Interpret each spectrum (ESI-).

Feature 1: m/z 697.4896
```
67.964 (1)
101.921 (1)
125.096 (8)
187.097 (10) = C9H15O4-
243.123 (5) = C12H19O5-
261.134 (3) = C12H21O6-
283.265 (3) = C18H35O2-
413.212 (2)
431.227 (10) = C21H35O9-
527.395 (17) = C30H55O7- (loss of C9H14O3)
543.571 (2)
697.490 (100) = C39H69O10- precursor
```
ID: Best ion formula, uncertain: C39H69O10-. It comes off at 617 s. CE 21.5.

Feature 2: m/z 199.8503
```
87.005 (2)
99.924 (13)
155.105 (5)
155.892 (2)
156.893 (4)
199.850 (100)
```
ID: Reads as inorganic or metal-containing ion. It comes off at 623 s. CE 21.5.

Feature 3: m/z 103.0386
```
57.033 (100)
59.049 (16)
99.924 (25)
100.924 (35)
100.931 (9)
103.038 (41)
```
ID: Precursor loses CO2 to 59.049, CH2O2 to 57.033. It comes off at 619 s. CE 21.5.

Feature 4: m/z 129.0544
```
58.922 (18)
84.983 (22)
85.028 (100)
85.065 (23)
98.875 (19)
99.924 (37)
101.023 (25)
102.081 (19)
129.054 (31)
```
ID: No annotation. The spectrum may be mixed. It comes off at 617 s. CE 21.5.

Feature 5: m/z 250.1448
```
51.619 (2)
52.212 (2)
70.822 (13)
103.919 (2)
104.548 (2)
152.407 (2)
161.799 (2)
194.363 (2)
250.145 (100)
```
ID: Reads as inorganic or metal-containing ion. A better scan would help confirm this. It comes off at 623 s. CE 21.5.

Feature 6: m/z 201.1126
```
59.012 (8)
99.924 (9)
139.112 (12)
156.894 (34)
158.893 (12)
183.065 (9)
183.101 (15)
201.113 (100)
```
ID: Best ion formula, uncertain: C10H17O4-. A better scan would help confirm this. The spectrum may be mixed. It comes off at 612 s. CE 21.5.

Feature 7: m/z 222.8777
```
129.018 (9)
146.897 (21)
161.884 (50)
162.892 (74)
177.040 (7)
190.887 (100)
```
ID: Reads as inorganic or metal-containing ion. It comes off at 622 s. CE 21.5.

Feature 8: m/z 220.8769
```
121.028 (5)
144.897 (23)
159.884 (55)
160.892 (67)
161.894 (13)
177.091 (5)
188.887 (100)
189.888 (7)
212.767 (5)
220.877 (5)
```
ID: Reads as inorganic or metal-containing ion. It comes off at 622 s. CE 21.5.

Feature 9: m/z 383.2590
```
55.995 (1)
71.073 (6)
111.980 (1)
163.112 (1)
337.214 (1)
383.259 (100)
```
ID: Composition C25H35O3-; not identified further. A better scan would help confirm this. It comes off at 619 s. CE 21.5.

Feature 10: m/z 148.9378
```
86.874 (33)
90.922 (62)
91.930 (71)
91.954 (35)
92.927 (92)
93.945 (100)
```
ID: Reads as inorganic or metal-containing ion. The spectrum may be mixed. It comes off at 621 s. CE 21.5.

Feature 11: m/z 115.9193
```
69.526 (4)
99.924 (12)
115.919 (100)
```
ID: Reads as inorganic or metal-containing ion. A better scan would help confirm this. It comes off at 620 s. CE 21.5.

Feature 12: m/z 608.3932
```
72.908 (5)
78.958 (8)
85.050 (5)
120.010 (6)
152.995 (41) = C3H6O5P-
273.098 (6)
353.066 (6)
385.080 (7)
389.236 (7)
521.361 (100) = C27H54O7P- (loss of C3H5NO2)
579.815 (9)
608.395 (30) = C30H59NO9P- precursor
```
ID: Probably PS O-24:0, C30H60NO9P, as [M-H]-. It comes off at 623 s. CE 21.5.

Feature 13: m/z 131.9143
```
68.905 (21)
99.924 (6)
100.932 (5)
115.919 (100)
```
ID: Reads as inorganic or metal-containing ion. A better scan would help confirm this. It comes off at 619 s. CE 21.5.

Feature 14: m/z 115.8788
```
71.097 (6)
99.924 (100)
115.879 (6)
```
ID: Reads as inorganic or metal-containing ion. A better scan would help confirm this. The spectrum may be mixed. It comes off at 619 s. CE 21.5.

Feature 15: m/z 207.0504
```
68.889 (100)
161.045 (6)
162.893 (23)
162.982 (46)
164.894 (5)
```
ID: Reads as inorganic or metal-containing ion. A better scan would help confirm this. The spectrum may be mixed. It comes off at 611 s. CE 21.5.

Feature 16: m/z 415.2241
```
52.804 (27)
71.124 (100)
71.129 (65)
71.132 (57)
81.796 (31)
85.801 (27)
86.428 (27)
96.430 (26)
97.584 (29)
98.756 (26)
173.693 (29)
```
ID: Best ion formula, uncertain: C23H31N2O5-. Another ion of the same compound would help confirm this. Some main peaks are unassigned, so the spectrum may be mixed. It comes off at 621 s. CE 21.5.

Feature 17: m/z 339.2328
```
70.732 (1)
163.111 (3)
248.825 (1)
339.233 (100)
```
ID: [M-H]- of C23H32O2, probably 2,2`-Methylenebis(6-tert-butyl-p-cresol), Cc1cc(Cc2cc(C)cc(C(C)(C)C)c2O)c(O)c(C(C)(C)C)c1. It comes off at 620 s. CE 21.5.

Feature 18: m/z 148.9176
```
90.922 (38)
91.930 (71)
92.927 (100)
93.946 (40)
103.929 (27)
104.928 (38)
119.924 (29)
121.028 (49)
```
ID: Reads as inorganic or metal-containing ion. It comes off at 619 s. CE 21.5.

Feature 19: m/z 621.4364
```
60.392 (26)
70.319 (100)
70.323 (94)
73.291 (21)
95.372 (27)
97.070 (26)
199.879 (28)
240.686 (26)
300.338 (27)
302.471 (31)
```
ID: Best ion formula, uncertain: C36H61O8-. A better scan would help confirm this. Some main peaks are unassigned, so the spectrum may be mixed. It comes off at 619 s. CE 21.5.

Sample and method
Sample origin: Solanum lycopersicum
MS platform: Thermo Q Exactive Plus Orbitrap
Study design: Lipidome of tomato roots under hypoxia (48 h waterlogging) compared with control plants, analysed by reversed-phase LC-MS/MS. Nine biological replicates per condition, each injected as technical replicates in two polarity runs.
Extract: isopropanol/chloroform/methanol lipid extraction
Method: C30 reversed phase, negative mode
Material: roots
Strain: Moneymaker
Treatment: control (no waterlogging)
Dataset: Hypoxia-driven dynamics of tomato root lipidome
